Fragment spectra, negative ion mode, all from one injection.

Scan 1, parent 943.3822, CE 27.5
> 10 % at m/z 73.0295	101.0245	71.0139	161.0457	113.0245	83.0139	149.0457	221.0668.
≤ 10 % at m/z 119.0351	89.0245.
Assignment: Small ions: 113.0245 C5H5O3-, 101.0245 C4H5O3-, 89.0245 C3H5O3-, 83.0139 C4H3O2-, 73.0295 C3H5O2-, 71.0139 C3H3O2-. Often a marker: 113.0245 (hexuronic acid or hexose fragment); isomers are possible.

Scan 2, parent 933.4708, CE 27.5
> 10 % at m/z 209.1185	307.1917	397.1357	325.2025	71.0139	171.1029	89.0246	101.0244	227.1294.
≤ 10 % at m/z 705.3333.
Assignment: C45H73O20-; most likely C45H74O20 as [M-H]-. No structure assigned. Estimated probability 0.71.
Peak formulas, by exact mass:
  71.0139: C3H3O2-
  89.0246: C3H5O3-
  101.0244: C4H5O3-
  171.1029: C9H15O3-
  209.1185: C12H17O3-
  227.1294: C12H19O4-
  307.1917: C18H27O4-
  325.2025: C18H29O5-
  397.1357: C15H25O12-
  705.3333: C33H53O16-

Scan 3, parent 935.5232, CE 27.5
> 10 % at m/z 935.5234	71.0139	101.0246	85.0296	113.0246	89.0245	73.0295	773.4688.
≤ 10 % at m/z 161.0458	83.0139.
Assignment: Small ions: 161.0458 C6H9O5-, 113.0246 C5H5O3-, 101.0246 C4H5O3-, 89.0245 C3H5O3-, 85.0296 C4H5O2-, 83.0139 C4H3O2-, 73.0295 C3H5O2-, 71.0139 C3H3O2-. Often a marker: 113.0246 (hexuronic acid or hexose fragment), 89.0245 (lactate); isomers are possible.

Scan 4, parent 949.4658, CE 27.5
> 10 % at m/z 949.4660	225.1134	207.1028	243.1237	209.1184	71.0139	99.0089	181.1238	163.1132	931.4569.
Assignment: Tentative composition C45H73O21-. Estimated probability 0.77.
Peak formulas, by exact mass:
  71.0139: C3H3O2-
  99.0089: C4H3O3-
  163.1132: C11H15O-
  181.1238: C11H17O2-
  207.1028: C12H15O3-
  209.1184: C12H17O3-
  225.1134: C12H17O4-
  243.1237: C12H19O5-
  931.4569: C45H71O20- loss of H2O
  949.4660: precursor

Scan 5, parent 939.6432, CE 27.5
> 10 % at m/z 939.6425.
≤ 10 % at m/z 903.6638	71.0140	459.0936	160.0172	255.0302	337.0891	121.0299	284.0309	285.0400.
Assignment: Small ions: 71.0140 C3H3O2-.

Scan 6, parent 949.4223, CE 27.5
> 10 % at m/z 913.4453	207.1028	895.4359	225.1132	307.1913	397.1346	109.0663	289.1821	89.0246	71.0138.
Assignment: Neutral losses: HCl to 913.4453. Small ions: 109.0663 C7H9O-, 89.0246 C3H5O3-, 71.0138 C3H3O2-. Often a marker: 89.0246 (lactate); isomers are possible.

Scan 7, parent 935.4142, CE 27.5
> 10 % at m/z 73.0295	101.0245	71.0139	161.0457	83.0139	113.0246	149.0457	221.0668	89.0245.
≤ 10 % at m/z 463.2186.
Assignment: Tentative composition C43H67O22-. Estimated probability 0.87.
Peak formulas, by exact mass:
  71.0139: C3H3O2-
  73.0295: C3H5O2-
  83.0139: C4H3O2-
  89.0245: C3H5O3-
  101.0245: C4H5O3-
  113.0246: C5H5O3-
  149.0457: C5H9O5-
  161.0457: C6H9O5-
  221.0668: C8H13O7-
  463.2186: C21H35O11-

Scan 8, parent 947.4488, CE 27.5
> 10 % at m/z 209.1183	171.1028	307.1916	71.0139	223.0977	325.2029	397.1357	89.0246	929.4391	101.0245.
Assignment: C45H71O21-; most likely C44H70O19 as [M+HCOO]-. No structure assigned. Class: Steroids and steroid derivatives. Estimated probability 0.75.
Peak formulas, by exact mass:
  71.0139: C3H3O2-
  89.0246: C3H5O3-
  101.0245: C4H5O3-
  171.1028: C9H15O3-
  209.1183: C12H17O3-
  223.0977: C12H15O4-
  307.1916: C18H27O4-
  325.2029: C18H29O5-
  397.1357: C15H25O12-
  929.4391: C45H69O20- loss of H2O
Structure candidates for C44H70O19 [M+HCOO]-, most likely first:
  14% Chinenoside VI, CC1COC2(CC1OC1OC(CO)C(O)C(O)C1O)OC1CC3C4CC(=O)C5CC(OC6OC(COC7OCC(O)C(O)C7O)C(O)C(O)C6O)CCC5(C)C4CCC3(C)C1C2C
  4% CC1C2C(CC3C4CC(=O)C5CC(OC6OC(COC7OCC(O)C(O)C7O)C(OC7OC(CO)C(O)C(O)C7O)C(O)C6O)CCC5(C)C4CCC32C)OC12CCC(CO)CO2
  82% other

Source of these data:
Species named by the depositors: Aconitum carmichaelii
MS platform: Q Exactive
Study: Reference metabolome of Aconitum carmichaelii, several tissues, redundant spectra removed
